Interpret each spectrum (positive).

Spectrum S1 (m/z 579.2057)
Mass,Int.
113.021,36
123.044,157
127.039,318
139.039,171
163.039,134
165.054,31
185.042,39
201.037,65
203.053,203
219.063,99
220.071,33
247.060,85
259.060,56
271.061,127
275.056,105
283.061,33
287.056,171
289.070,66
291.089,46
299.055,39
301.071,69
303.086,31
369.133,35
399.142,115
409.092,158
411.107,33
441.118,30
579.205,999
Best ion formula, uncertain: C26H36NaO13+. (p = 0.63). Observed at 4.2 min.

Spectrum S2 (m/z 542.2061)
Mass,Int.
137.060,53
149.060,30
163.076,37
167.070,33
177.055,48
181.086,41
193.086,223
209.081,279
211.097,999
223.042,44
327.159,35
Best ion formula, uncertain: C25H36NO10S+. (p = 0.83). Observed at 4.3 min.

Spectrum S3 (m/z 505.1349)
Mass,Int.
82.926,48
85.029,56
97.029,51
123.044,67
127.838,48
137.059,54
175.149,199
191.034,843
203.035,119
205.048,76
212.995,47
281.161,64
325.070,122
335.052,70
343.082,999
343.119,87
C24H25O12+; most likely C24H24O12 as [M+H]+. No structure assigned. Likely class: Flavonoids. (p = 0.87). Observed at 4.3 min.

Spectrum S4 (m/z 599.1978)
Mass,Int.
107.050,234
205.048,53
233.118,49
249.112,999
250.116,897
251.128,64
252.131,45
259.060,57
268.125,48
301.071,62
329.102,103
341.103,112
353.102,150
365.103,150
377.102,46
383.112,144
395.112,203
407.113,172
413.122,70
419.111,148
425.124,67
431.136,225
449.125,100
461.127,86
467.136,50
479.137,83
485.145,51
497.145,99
[M+H]+ of C27H34O15; probably Phloretin + C-Hex, C-Hex, O=C(CCc1ccc(O)cc1)c1c(O)c(C2OC(CO)C(O)C(O)C2O)c(O)c(C2OC(CO)C(O)C(O)C2O)c1O or a near isomer. Likely class: Linear 1,3-diarylpropanoids. (p = 0.84). Observed at 4.5 min.
Structure candidates for C27H34O15 [M+H]+, most likely first: Phloretin + C-Hex, C-Hex, O=C(CCc1ccc(O)cc1)c1c(O)c(C2OC(CO)C(O)C(O)C2O)c(O)c(C2OC(CO)C(O)C(O)C2O)c1O 41%; none of these 59%

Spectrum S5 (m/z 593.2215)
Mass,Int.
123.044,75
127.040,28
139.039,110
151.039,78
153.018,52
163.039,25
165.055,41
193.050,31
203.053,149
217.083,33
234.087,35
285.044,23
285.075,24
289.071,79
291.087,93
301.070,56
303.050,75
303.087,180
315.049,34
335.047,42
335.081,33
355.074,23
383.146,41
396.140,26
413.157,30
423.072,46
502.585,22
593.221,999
[M+Na]+ of C27H38O13; a weak lead is Rourinoside, COc1cc(C(OC2OC(CO)C(O)C(O)C2O)C(CO)Oc2c(OC)cc(CCCO)cc2OC)ccc1O or something close to it. A better scan would help confirm this. (p = 0.52). Observed at 4.5 min.
Structure candidates for C27H38O13 [M+Na]+, most likely first: Rourinoside, COc1cc(C(OC2OC(CO)C(O)C(O)C2O)C(CO)Oc2c(OC)cc(CCCO)cc2OC)ccc1O 34%; none of these 66%

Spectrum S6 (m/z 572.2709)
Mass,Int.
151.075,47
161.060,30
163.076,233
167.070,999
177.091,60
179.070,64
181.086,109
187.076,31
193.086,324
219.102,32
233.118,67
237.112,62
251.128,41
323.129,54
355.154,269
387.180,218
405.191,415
[M+NH4]+ of C27H38O12; a weak lead is Ssioriside, COc1cc(CC(CO)C(COC2OCC(O)C(O)C2O)Cc2cc(OC)c(O)c(OC)c2)cc(OC)c1O or something close to it. Likely class: Lignan glycosides. (p = 0.69). Observed at 4.6 min.
Structure candidates for C27H38O12 [M+NH4]+, most likely first: Ssioriside, COc1cc(CC(CO)C(COC2OCC(O)C(O)C2O)Cc2cc(OC)c(O)c(OC)c2)cc(OC)c1O 69%; none of these 31%

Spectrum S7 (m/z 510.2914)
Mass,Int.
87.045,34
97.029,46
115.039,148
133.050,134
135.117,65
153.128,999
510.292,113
Best ion formula, uncertain: C23H44NO11+. (p = 0.61). Observed at 4.6 min.

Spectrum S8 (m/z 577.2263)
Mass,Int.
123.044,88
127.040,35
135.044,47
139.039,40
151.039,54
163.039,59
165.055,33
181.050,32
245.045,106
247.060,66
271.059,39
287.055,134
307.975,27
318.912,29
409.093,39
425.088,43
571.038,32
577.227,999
Best ion formula, uncertain: C27H38NaO12+. A better scan would help confirm this. (p = 0.74). Observed at 4.6 min.

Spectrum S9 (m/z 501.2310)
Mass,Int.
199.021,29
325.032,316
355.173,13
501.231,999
Best ion formula, uncertain: C24H37O11+. A better scan would help confirm this. Observed at 4.6 min.

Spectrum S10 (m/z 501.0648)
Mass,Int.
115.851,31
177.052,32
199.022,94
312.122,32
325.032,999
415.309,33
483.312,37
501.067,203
Ion formula C21H18NaO13+; adduct and structure open. A better scan would help confirm this. (p = 0.96). Observed at 4.7 min.

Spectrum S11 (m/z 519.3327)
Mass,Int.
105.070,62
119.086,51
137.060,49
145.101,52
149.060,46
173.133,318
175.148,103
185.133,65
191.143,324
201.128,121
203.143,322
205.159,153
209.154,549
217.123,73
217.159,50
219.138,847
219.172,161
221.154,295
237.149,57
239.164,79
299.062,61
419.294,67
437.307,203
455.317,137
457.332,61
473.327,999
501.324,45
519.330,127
[M+H]+ of C30H46O7; a weak lead is CC1(C)CCC2(C(=O)O)CCC3(C)C(=CCC4C5(C)CC(O)C(O)C(C)(C(=O)O)C5CCC43C)C2C1O or something close to it. (p = 0.56). Observed at 4.7 min.

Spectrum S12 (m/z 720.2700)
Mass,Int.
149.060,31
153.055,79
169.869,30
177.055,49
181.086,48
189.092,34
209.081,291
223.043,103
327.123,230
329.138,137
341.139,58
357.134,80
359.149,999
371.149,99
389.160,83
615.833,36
C31H46NO18+; most likely C31H42O18 as [M+NH4]+. No structure assigned. A better scan would help confirm this. (p = 0.79). Observed at 4.8 min.
Structure candidates for C31H42O18 [M+NH4]+, most likely first: CC=C1C(OC2OC(CO)C(O)C(O)C2O)OC=C(C(=O)OC)C1CC(=O)OCCc1ccc(O)c(OC2OC(CO)C(O)C(O)C2O)c1 19%; CC=C1C(OC2OC(CO)C(O)C(O)C2O)OC=C(C(=O)OC)C1CC(=O)OCCc1ccc(OC2OC(CO)C(O)C(O)C2O)c(O)c1 10%; none of these 71%

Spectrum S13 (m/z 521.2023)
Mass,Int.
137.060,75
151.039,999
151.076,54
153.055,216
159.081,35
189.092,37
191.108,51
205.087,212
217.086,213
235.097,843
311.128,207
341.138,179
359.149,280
C26H33O11+; most likely C26H32O11 as [M+H]+. No structure assigned. Likely class: Lignan glycosides. (p = 0.90). Observed at 5.0 min.

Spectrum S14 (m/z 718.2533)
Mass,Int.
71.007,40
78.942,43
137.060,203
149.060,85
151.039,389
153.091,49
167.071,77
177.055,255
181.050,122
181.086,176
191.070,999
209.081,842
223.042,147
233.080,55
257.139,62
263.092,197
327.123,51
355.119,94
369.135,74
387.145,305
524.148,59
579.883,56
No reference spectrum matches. Tentative formulas, best first: C29H45NNaO18+ (97% of fragment height); C31H44NO18+ (94% of fragment height). Observed at 5.0 min.

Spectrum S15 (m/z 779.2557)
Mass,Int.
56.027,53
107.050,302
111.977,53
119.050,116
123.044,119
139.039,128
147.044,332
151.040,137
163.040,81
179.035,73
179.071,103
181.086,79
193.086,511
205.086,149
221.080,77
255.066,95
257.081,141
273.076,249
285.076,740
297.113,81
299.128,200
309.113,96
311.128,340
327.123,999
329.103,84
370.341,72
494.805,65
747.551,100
Best ion formula, uncertain: C33H47O21+. A better scan would help confirm this. (p = 0.69). Observed at 5.1 min.

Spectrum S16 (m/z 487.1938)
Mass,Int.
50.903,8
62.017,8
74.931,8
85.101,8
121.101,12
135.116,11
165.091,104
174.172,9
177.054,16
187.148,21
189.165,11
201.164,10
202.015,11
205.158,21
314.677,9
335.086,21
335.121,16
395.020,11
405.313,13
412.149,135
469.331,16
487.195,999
C21H31N2O11+; most likely C21H27NO11 as [M+NH4]+. No structure assigned. Likely class: Organooxygen compounds. A better scan would help confirm this. (p = 0.79). Observed at 5.1 min.

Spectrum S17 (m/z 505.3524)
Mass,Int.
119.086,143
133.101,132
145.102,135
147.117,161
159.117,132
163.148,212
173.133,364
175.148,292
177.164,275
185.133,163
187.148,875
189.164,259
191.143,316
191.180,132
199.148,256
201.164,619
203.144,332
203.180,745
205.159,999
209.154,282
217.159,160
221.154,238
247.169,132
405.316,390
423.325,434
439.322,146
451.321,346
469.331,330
[M+H]+ of C30H48O6; a weak lead is Arjungenin, CC1(C)CCC2(C(=O)O)CCC3(C)C(=CCC4C5(C)CC(O)C(O)C(C)(CO)C5CCC43C)C2C1O or something close to it. Likely class: Prenol lipids. (p = 0.58). Observed at 5.1 min.
Structure candidates for C30H48O6 [M+H]+, most likely first: Myrianthic acid, CC1CCC2(C(=O)O)CCC3(C)C(=CCC4C5(C)CC(O)C(O)C(C)(CO)C5CCC43C)C2C1(C)O 15%; Arjungenin, CC1(C)CCC2(C(=O)O)CCC3(C)C(=CCC4C5(C)CC(O)C(O)C(C)(CO)C5CCC43C)C2C1O 10%; 1,2,3,19-Tetrahydroxyurs-12-en-28-oic acid, CC1CCC2(C(=O)O)CCC3(C)C(=CCC4C5(C)C(O)C(O)C(O)C(C)(C)C5CCC43C)C2C1(C)O 4%; none of these 71%

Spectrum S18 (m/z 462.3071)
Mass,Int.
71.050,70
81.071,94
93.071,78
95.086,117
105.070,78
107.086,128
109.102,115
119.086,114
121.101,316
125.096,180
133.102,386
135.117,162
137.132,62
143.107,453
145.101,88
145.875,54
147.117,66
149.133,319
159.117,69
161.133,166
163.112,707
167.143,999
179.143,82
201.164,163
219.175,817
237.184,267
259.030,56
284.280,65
C23H44NO8+; most likely C23H40O8 as [M+NH4]+. No structure assigned. (p = 0.79). Observed at 5.2 min.

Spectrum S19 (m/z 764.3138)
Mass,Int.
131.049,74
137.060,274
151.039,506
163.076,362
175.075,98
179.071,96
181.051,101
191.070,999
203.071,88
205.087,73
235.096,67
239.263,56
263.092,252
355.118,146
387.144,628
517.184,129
[M+NH4]+ of C37H46O16; a weak lead is COc1cc(C2OC(c3cc(OC)c(OC(CO)C(O)c4ccc(OC5OC(CO)C(O)C(O)C5O)c(OC)c4)c(OC)c3)C3COCC23)ccc1O or something close to it. Likely class: Lignan glycosides. (p = 0.52). Observed at 5.2 min.

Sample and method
Species: Quercus muehlenbergii
MS platform: Orbitrap Fusion
Sample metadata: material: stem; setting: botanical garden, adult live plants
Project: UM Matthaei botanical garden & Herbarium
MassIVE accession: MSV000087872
